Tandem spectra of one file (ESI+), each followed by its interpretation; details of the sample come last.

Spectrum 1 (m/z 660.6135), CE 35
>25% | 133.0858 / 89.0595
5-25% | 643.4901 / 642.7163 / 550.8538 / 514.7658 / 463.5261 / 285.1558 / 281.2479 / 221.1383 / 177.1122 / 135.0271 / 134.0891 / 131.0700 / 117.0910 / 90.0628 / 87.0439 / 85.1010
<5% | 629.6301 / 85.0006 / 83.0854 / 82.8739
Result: By mass alone: 131.0700 C6H11O3+, 117.0910 C6H13O2+, 89.0595 C4H9O2+, 87.0439 C4H7O2+, 85.1010 C6H13+. Commonly read as 89.0595 (polyethylene glycol unit), though other structures fit. The spectrum may be mixed. RT = 7.3 min

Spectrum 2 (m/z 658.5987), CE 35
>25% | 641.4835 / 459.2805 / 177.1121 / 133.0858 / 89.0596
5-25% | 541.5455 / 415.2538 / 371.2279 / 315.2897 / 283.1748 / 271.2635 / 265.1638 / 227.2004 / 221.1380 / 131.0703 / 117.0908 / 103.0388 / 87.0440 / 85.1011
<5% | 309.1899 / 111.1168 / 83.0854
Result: By mass alone: 131.0703 C6H11O3+, 117.0908 C6H13O2+, 103.0388 C4H7O3+, 89.0596 C4H9O2+, 87.0440 C4H7O2+, 85.1011 C6H13+. Commonly read as 89.0596 (polyethylene glycol unit), though other structures fit. The spectrum may be mixed. RT = 7.3 min

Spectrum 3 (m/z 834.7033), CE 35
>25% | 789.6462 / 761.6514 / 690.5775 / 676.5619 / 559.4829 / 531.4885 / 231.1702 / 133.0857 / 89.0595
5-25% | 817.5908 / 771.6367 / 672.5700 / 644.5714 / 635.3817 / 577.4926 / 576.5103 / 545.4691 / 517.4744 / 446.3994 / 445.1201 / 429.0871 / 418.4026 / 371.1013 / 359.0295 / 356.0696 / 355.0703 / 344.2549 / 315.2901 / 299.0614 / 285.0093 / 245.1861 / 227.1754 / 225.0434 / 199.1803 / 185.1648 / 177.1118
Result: Reads as siloxane background ion. A better scan would help confirm this. Estimated probability 0.93. The spectrum may be mixed. RT = 7.3 min

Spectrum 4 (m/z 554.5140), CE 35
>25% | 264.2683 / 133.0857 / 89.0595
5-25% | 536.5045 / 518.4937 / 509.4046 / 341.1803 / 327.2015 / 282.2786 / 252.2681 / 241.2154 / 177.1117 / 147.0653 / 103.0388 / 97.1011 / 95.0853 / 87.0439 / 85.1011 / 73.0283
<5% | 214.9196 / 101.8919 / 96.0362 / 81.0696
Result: Likely formula C34H67NO4 ([M+H]+, ion C34H68NO4+). Estimated probability 0.94. The spectrum may be mixed. RT = 7.3 min.
Annotated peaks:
73.0283 = C3H5O2+
81.0696 = C6H9+
85.1011 = C6H13+
87.0439 = C4H7O2+
95.0853 = C7H11+
97.1011 = C7H13+
103.0388 = C4H7O3+
147.0653 = C6H11O4+
241.2154 = C15H29O2+
252.2681 = C17H34N+
264.2683 = C18H34N+
282.2786 = C18H36NO+
518.4937 = C34H64NO2+
536.5045 = C34H66NO3+

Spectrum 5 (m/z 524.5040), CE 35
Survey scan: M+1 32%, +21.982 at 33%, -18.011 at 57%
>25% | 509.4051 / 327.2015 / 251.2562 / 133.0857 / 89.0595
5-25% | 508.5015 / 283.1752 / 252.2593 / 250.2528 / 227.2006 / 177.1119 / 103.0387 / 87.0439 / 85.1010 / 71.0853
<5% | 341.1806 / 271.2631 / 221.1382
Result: Likely the lipid Cer 33:1;O2 (C33H65NO3, [M+H]+). A better scan would help confirm this. Estimated probability 0.86. RT = 7.3 min.
Annotated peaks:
71.0853 = C5H11+
85.1010 = C6H13+
87.0439 = C4H7O2+
103.0387 = C4H7O3+
227.2006 = C14H27O2+
250.2528 = C17H32N+
271.2631 = C17H35O2+

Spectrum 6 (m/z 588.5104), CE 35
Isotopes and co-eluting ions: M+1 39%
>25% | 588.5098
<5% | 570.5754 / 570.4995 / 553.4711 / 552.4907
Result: Tentative composition C36H66N3O3+. A better scan would help confirm this. Estimated probability 0.88. RT = 7.3 min.
Annotated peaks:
553.4711 = C36H61N2O2+
570.4995 = C36H64N3O2+
588.5098 = C36H66N3O3+ precursor

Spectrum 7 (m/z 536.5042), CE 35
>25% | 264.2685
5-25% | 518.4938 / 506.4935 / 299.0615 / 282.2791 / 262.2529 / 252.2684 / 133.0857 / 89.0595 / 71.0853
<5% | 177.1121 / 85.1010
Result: Tentatively the lipid Cer 34:2;O2 (C34H65NO3, [M+H]+). Estimated probability 0.61. The spectrum may be mixed. RT = 7.3 min.
Annotated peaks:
71.0853 = C5H11+
85.1010 = C6H13+
252.2684 = C17H34N+
262.2529 = C18H32N+
264.2685 = C18H34N+
282.2791 = C18H36NO+
506.4935 = C33H64NO2+
518.4938 = C34H64NO2+

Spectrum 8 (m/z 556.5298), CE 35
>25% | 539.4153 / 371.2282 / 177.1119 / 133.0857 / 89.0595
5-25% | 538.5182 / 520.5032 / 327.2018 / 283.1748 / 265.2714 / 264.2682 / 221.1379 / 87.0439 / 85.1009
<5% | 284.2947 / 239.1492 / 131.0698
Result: Tentative composition C34H70NO4+. Estimated probability 0.66. The spectrum may be mixed. RT = 7.3 min.
Annotated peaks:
85.1009 = C6H13+
87.0439 = C4H7O2+
131.0698 = C6H11O3+
264.2682 = C18H34N+
284.2947 = C18H38NO+
538.5182 = C34H68NO3+

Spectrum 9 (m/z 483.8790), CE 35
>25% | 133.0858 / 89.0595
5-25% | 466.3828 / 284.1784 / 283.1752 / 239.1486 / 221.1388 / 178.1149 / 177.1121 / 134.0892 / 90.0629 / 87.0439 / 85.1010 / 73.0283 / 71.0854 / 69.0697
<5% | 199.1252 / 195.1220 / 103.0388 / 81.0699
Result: By mass alone: 89.0595 C4H9O2+, 87.0439 C4H7O2+, 85.1010 C6H13+, 73.0283 C3H5O2+, 71.0854 C5H11+, 69.0697 C5H9+. Commonly read as 89.0595 (polyethylene glycol unit), though other structures fit. The spectrum may be mixed. RT = 7.3 min

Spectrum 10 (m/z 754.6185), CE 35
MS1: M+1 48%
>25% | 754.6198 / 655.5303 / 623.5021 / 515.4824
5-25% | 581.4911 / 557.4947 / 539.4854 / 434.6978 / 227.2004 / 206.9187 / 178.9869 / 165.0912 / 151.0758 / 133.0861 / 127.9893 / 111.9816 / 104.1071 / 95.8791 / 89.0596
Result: Tentative composition C44H84NO8+. A better scan would help confirm this. Estimated probability 0.77. RT = 7.3 min.
Annotated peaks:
151.0758 = C9H11O2+
165.0912 = C10H13O2+
227.2004 = C14H27O2+
515.4824 = C35H63O2+
623.5021 = C41H67O4+
655.5303 = C42H71O5+
754.6198 = C44H84NO8+ precursor

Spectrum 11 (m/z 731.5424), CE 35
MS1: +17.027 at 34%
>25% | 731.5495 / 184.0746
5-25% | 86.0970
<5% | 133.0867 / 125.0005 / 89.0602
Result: Tentative composition C40H77NO8P+. RT = 7.3 min

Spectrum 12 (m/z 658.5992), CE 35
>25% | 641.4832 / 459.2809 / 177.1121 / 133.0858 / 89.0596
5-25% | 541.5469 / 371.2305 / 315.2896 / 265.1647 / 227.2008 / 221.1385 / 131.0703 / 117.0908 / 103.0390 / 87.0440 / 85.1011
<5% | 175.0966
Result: By mass alone: 131.0703 C6H11O3+, 117.0908 C6H13O2+, 103.0390 C4H7O3+, 89.0596 C4H9O2+, 87.0440 C4H7O2+, 85.1011 C6H13+. Commonly read as 89.0596 (polyethylene glycol unit), though other structures fit. The spectrum may be mixed. RT = 7.3 min

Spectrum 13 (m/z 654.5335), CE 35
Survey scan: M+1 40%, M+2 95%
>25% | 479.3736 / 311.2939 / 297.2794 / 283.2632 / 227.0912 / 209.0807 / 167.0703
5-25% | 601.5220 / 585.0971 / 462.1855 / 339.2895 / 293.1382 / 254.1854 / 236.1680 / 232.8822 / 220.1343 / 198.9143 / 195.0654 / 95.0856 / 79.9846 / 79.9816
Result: By mass alone: 167.0703 C9H11O3+, 95.0856 C7H11+. RT = 7.3 min

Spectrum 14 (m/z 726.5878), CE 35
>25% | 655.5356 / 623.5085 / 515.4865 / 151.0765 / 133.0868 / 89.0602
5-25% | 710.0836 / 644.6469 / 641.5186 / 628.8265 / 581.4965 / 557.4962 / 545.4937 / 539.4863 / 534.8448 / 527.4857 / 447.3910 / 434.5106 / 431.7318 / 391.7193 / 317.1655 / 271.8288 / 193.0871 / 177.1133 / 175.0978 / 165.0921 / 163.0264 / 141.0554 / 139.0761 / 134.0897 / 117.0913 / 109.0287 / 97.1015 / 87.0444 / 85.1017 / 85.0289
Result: Tentative composition C42H80NO8+. The spectrum may be mixed. RT = 7.3 min

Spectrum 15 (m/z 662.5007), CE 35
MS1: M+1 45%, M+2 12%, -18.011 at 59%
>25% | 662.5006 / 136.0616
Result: Tentative composition C40H64N5O3+. Estimated probability 0.72. RT = 7.3 min.
Annotated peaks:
136.0616 = C5H6N5+
662.5006 = C40H64N5O3+ precursor

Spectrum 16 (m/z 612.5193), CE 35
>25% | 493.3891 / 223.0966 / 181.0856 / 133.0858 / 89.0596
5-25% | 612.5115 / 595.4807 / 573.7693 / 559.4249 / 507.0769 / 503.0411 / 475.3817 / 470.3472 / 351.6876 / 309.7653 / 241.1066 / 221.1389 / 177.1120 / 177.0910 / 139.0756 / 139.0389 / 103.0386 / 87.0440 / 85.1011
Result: By mass alone: 139.0756 C8H11O2+, 139.0389 C7H7O3+, 103.0386 C4H7O3+, 89.0596 C4H9O2+, 87.0440 C4H7O2+, 85.1011 C6H13+. Commonly read as 89.0596 (polyethylene glycol unit), though other structures fit. The spectrum may be mixed. RT = 7.3 min

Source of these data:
Organism or sample type: Homo sapiens
Instrument: Obitrap ID-X Tribrid
Material: tibial bone
Time: 834 days post-mortem
Method: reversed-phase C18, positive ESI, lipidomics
Clinical group: deceased body donor
Decomposition stage: Skeletonised
Project: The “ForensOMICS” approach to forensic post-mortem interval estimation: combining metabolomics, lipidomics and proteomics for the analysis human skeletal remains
